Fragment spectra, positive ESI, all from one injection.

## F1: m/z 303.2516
(57.070,0.29) <C4H9+>
(69.070,0.20) <C5H9+>
(71.086,0.28) <C5H11+>
(75.027,0.29)
(81.070,0.28) <C6H9+>
(85.102,0.16) <C6H13+>
(95.086,0.51) <C7H11+>
(109.101,0.24) <C8H13+ (loss of C9H22O4)>
(285.241,0.18) <C17H33O3+ (loss of H2O)>
(286.219,1.00)
Ion formula C17H35O4+; adduct and structure open. (p = 1.00). Eluted at 10.3 min.

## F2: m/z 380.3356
(57.070,0.24) <C4H9+>
(71.086,0.24) <C5H11+>
(85.101,0.07) <C6H13+>
(89.060,1.00)
(104.110,0.03)
(133.085,0.32)
(151.096,0.06) <C6H15O4+>
(195.123,0.17) <C8H19O5+ (loss of C12H27N)>
(232.033,0.04)
(255.934,0.05)
[M+NH4]+ of C20H42O5; probably 3,6,9,12-Tetraoxatetracosan-1-ol, CCCCCCCCCCCCOCCOCCOCCOCCO or a near isomer. (p = 0.80). Eluted at 10.3 min.
Candidates for C20H42O5 [M+NH4]+, with the chance of each: 3,6,9,12-Tetraoxatetracosan-1-ol, CCCCCCCCCCCCOCCOCCOCCOCCO 80%; 2-[2-[2-[2-(5-methylundecoxy)ethoxy]ethoxy]ethoxy]ethanol, CCCCCCC(C)CCCCOCCOCCOCCOCCO 5%; other 15%

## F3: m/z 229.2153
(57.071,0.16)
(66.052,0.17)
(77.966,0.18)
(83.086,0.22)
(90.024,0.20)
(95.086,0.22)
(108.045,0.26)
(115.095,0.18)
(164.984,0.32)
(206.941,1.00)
C14H29O2+; most likely C14H28O2 as [M+H]+. No structure assigned. Eluted at 10.3 min.

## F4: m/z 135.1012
(51.013,0.01)
(55.055,0.01)
(59.050,0.02)
(73.065,1.00) <C4H9O+ (piece *CCOCC)>
(74.069,0.02)
(89.060,0.24) <C4H9O2+ (loss of C2H6O)>
(107.071,0.01)
(111.117,0.02)
(117.073,0.11)
(135.101,0.03) <C6H15O3+ (precursor)>
[M+H]+ of C6H14O3, probably 2-(2-Ethoxyethoxy)ethanol, CCOCCOCCO. (p = 0.80). Eluted at 10.3 min.
Candidates for C6H14O3 [M+H]+, with the chance of each: 2-(2-Ethoxyethoxy)ethanol, CCOCCOCCO 80%; other 20%

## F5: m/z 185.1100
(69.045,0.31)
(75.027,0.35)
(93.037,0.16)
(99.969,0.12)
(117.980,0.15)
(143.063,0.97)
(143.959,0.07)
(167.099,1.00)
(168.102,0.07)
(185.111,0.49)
Neutral losses: H2O to 167.099, C3H6 to 143.063. By mass alone: 69.045 C3H5N2+. Eluted at 10.4 min.

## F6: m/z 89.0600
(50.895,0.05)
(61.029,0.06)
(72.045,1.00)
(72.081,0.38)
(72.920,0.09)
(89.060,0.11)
Best ion formula, uncertain: C4H9O2+. May be an in-source fragment. Some main peaks are unassigned, so the spectrum may be mixed. Eluted at 10.4 min.

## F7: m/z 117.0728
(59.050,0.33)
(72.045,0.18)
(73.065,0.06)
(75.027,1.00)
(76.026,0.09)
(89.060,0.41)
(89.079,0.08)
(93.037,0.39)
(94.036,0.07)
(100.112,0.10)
Neutral losses: C3H6 to 75.027. Eluted at 10.4 min.

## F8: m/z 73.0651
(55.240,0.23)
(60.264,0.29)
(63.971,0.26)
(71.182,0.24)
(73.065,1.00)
Ion formula C4H9O+; adduct and structure open. A better scan would help confirm this. Eluted at 10.4 min.

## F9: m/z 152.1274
(59.050,0.10) <C3H7O+ (loss of C3H11NO2)>
(73.065,1.00) <C4H9O+ (loss of C2H9NO2)>
(88.004,0.12)
(89.002,0.06)
(89.060,0.48) <C4H9O2+ (loss of C2H9NO)>
(97.010,0.13)
(115.964,0.14)
(117.091,0.16) <C6H13O2+ (loss of H2O + NH3)>
(133.974,0.08)
(135.101,0.35) <C6H15O3+ (loss of NH3)>
[M+NH4]+ of C6H14O3; best candidate, uncertain: 2-(2-Ethoxyethoxy)ethanol, CCOCCOCCO. (p = 0.65). Eluted at 10.4 min.
Candidates for C6H14O3 [M+NH4]+, with the chance of each: 2-(2-Ethoxyethoxy)ethanol, CCOCCOCCO 65%; other 35%

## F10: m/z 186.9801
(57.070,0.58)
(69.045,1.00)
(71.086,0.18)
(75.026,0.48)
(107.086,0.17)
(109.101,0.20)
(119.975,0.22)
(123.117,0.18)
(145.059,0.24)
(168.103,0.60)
No confident match or formula. Eluted at 10.4 min.

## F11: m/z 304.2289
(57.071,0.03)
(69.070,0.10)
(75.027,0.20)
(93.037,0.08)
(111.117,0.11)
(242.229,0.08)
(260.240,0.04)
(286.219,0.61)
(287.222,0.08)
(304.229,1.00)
Tentative formulas, best first: C16H34NO2S+ 0.39. Neutral losses: H2O to 286.219. By mass alone: 111.117 C8H15+, 69.070 C5H9+, 57.071 C4H9+. Eluted at 10.5 min.

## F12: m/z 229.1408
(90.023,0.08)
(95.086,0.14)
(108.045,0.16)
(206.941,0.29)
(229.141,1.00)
Best ion formula, uncertain: C10H22NaO4+. This ion alone may not settle the call. Eluted at 10.5 min.

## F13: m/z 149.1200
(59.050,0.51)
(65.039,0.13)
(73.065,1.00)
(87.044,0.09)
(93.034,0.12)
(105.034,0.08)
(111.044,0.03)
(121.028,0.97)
Unassigned. Eluted at 10.5 min.

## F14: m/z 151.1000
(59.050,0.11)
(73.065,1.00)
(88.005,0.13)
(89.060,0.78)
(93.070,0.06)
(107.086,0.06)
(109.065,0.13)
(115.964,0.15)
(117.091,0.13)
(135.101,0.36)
By mass alone: 109.065 C7H9O+, 107.086 C8H11+, 93.070 C7H9+. Eluted at 10.5 min.

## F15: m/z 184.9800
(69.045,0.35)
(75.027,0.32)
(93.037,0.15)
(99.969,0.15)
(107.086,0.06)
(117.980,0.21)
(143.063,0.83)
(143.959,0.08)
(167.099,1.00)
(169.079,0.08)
No annotation. Eluted at 10.5 min.

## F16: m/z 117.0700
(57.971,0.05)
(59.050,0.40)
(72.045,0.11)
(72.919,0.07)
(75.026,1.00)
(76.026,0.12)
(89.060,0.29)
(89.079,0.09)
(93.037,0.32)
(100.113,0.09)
Not annotated. Eluted at 10.5 min.

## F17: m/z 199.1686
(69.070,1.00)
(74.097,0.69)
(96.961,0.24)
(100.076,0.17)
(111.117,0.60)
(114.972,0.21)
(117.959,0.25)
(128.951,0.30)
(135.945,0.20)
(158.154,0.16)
Ion formula C12H23O2+; adduct and structure open. Some main peaks are unassigned, so the spectrum may be mixed. Eluted at 10.6 min.

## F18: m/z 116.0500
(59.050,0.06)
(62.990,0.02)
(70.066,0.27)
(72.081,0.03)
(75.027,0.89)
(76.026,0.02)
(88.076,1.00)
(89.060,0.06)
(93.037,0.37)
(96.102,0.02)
No confident match or formula. Eluted at 10.6 min.

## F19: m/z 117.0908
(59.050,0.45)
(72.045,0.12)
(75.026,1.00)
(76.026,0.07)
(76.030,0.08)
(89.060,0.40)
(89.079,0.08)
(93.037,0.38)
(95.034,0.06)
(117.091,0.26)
Ion formula C6H13O2+; adduct and structure open. A better scan would help confirm this. Some main peaks are unassigned, so the spectrum may be mixed. Eluted at 10.6 min.

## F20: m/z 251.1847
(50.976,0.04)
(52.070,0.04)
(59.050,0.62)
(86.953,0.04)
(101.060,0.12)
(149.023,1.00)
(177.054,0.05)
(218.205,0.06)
By mass alone: 59.050 C3H7O+. Eluted at 10.6 min.

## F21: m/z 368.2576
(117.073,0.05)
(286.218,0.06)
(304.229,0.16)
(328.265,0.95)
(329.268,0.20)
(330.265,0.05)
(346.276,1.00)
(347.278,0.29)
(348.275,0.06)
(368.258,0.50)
Best ion formula, uncertain: C24H34NO2+. A better scan would help confirm this. Eluted at 10.6 min.

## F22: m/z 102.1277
(58.066,0.04) <C3H8N+ (loss of C3H8)>
(60.045,0.01)
(72.081,0.01) <C4H10N+ (loss of C2H6)>
(74.060,0.05)
(74.097,0.12) <C4H12N+ (loss of C2H4)>
(90.026,0.01)
(102.128,1.00) <C6H16N+ (precursor)>
[M+H]+ of C6H15N, probably Triethylamine, CCN(CC)CC. Class: Organonitrogen compounds. (p = 0.81). Eluted at 10.6 min.
Candidates for C6H15N [M+H]+, with the chance of each: Triethylamine, CCN(CC)CC 81%; other 19%

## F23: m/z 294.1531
(105.019,0.03)
(113.935,0.03)
(115.039,0.15) <C5H7O3+ (loss of C7H17NO4)>
(129.018,0.18) <C5H5O4+ (loss of C7H19NO3)>
(133.050,0.05) <C5H9O4+ (loss of C7H15NO3)>
(139.003,0.03)
(157.049,1.00) <C7H9O4+ (loss of C5H15NO3)>
(158.053,0.03)
(167.943,0.02)
(171.138,0.03)
[M+NH4]+ of C12H20O7, probably Triethyl citrate, CCOC(=O)CC(O)(CC(=O)OCC)C(=O)OCC. Class: Carboxylic acids and derivatives. (p = 0.87). Eluted at 10.6 min.
Candidates for C12H20O7 [M+NH4]+, with the chance of each: Triethyl citrate, CCOC(=O)CC(O)(CC(=O)OCC)C(=O)OCC 87%; other 13%

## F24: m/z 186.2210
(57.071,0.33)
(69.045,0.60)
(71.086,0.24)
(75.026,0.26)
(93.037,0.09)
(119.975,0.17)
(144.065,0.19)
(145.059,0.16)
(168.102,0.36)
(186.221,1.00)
Ion formula C12H28N+; adduct and structure open. A better scan would help confirm this. Eluted at 10.6 min.

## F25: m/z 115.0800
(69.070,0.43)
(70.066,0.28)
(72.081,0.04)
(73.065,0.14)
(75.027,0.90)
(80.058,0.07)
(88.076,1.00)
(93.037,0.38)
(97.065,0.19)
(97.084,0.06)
Unassigned. Eluted at 10.7 min.

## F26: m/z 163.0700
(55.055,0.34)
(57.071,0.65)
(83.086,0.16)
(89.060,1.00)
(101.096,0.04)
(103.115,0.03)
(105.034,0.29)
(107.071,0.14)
Tentative formulas, best first: C5H11N2O4+ 0.34. By mass alone: 107.071 C4H11O3+, 89.060 C4H9O2+. Commonly read as 89.060 (polyethylene glycol unit), though other structures fit. Eluted at 10.7 min.

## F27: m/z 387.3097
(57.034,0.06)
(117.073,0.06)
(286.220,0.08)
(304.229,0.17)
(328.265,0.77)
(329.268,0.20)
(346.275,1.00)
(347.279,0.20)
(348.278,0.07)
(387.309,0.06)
Ion formula C22H43O5+; adduct and structure open. A better scan would help confirm this. Some main peaks are unassigned, so the spectrum may be mixed. Eluted at 10.7 min.

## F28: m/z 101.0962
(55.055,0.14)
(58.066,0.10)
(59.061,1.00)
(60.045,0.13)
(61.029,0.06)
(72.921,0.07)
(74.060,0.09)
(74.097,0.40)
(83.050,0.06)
Best ion formula, uncertain: C6H13O+. May be an in-source fragment. Some main peaks are unassigned, so the spectrum may be mixed. Eluted at 10.7 min.

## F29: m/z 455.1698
(90.025,0.07)
(101.071,0.05) <C4H9N2O+>
(164.085,0.05)
(279.136,0.05)
(291.678,0.07)
(304.121,0.06)
(318.085,1.00) <C18H12N3O3+ (loss of C8H11NO)>
(319.091,0.07)
(336.097,0.94) <C18H14N3O4+ (loss of C8H9N)>
(337.101,0.11)
Best ion formula, uncertain: C26H23N4O4+. (p = 0.58). Eluted at 10.7 min.
Candidates for C26H22N4O4 [M+H]+, with the chance of each: CCOc1ccccc1NC(=O)c1cc2ccccc2c(N=Nc2ccc(C(N)=O)cc2)c1O 15%; other 85%

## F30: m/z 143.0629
(55.055,0.06) <C4H7+ (loss of C2H4N2S)>
(69.045,0.46) <C3H5N2+ (loss of C3H6S)>
(72.917,0.03)
(75.026,0.26) <C3H7S+ (loss of C3H4N2)>
(79.055,0.05) <C6H7+ (loss of H4N2S)>
(83.086,0.06) <C6H11+ (loss of N2S)>
(85.065,0.05)
(93.037,0.05)
(97.102,0.19)
(143.063,1.00) <C6H11N2S+ (precursor)>
C6H11N2S+; most likely C6H10N2S as [M+H]+. No structure assigned. A better scan would help confirm this. (p = 0.76). Eluted at 10.7 min.
Candidates for C6H10N2S [M+H]+, with the chance of each: 3-imidazol-1-ylpropane-1-thiol, SCCCn1ccnc1 30%; other 70%

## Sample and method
The study covers: Bacteria, Fungi
Instrument: Q Exactive Plus
Preparation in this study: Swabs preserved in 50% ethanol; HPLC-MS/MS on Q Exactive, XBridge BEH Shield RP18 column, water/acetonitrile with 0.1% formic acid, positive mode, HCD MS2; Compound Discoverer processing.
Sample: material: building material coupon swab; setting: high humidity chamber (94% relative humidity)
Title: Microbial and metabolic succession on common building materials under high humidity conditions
Tags: metabolomics, built environment
Repository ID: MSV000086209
